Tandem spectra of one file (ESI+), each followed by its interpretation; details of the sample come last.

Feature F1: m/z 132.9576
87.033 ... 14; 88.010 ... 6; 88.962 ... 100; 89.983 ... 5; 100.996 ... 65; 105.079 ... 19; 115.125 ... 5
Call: Reads as inorganic or metal-containing ion. This scan alone may not settle the call. Estimated probability 0.69. Retention time: 576 s.

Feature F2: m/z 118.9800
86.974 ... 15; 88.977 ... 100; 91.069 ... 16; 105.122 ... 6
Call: Reads as inorganic or metal-containing ion. This scan alone may not settle the call. Estimated probability 0.78. Retention time: 576 s.

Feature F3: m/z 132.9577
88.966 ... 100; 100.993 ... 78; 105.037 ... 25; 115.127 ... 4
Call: Reads as inorganic or metal-containing ion. This scan alone may not settle the call. Estimated probability 0.65. Retention time: 576 s.

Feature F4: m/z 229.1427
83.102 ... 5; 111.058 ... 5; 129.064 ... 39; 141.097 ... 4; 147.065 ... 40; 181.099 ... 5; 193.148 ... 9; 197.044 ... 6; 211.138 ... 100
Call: Best ion formula, uncertain: C12H21O4+. This scan alone may not settle the call. Much of the strong signal is not assigned to this ion. Retention time: 577 s.

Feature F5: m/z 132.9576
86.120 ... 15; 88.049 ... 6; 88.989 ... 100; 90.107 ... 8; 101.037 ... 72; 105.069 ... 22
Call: Reads as inorganic or metal-containing ion. This scan alone may not settle the call. Estimated probability 0.66. Retention time: 577 s.

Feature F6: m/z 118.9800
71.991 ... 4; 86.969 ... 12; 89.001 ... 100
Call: Reads as inorganic or metal-containing ion. This scan alone may not settle the call. Estimated probability 0.78. Retention time: 577 s.

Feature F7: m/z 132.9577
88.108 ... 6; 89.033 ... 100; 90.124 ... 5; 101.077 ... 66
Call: Reads as inorganic or metal-containing ion. This scan alone may not settle the call. Estimated probability 0.78. Retention time: 578 s.

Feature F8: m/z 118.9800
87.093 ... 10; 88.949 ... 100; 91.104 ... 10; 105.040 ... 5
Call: Reads as inorganic or metal-containing ion. This scan alone may not settle the call. Estimated probability 0.78. Retention time: 578 s.

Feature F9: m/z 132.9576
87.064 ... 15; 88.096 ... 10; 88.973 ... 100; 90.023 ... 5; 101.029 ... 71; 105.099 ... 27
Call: Reads as inorganic or metal-containing ion. This scan alone may not settle the call. Estimated probability 0.78. Retention time: 579 s.

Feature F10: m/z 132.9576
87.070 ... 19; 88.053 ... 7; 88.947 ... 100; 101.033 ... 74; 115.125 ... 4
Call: Reads as inorganic or metal-containing ion. This scan alone may not settle the call. Estimated probability 0.78. Retention time: 580 s.

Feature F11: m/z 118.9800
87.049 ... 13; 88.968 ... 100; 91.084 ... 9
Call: Reads as inorganic or metal-containing ion. This scan alone may not settle the call. Estimated probability 0.78. Retention time: 580 s.

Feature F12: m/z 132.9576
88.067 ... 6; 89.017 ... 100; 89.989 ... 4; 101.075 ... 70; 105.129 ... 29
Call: Reads as inorganic or metal-containing ion. This scan alone may not settle the call. Estimated probability 0.78. Retention time: 581 s.

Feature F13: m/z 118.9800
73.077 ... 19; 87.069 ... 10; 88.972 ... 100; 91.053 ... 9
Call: Reads as inorganic or metal-containing ion. This scan alone may not settle the call. Estimated probability 0.78. Retention time: 581 s.

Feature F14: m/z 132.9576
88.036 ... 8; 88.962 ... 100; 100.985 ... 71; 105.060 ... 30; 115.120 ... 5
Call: Reads as inorganic or metal-containing ion. This scan alone may not settle the call. Estimated probability 0.59. Retention time: 582 s.

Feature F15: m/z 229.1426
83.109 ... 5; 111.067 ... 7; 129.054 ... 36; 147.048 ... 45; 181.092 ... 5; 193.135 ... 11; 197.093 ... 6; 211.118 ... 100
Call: Best ion formula, uncertain: C12H21O4+. This scan alone may not settle the call. Much of the strong signal is not assigned to this ion. Retention time: 582 s.

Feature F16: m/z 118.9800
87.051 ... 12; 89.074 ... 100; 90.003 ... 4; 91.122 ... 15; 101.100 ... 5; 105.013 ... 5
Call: Reads as inorganic or metal-containing ion. This scan alone may not settle the call. Estimated probability 0.78. Retention time: 583 s.

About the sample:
Organism: Homo sapiens
Instrument: LTQ Orbitrap Velos (Thermo Scientific)
Sample: material: maternal plasma
Data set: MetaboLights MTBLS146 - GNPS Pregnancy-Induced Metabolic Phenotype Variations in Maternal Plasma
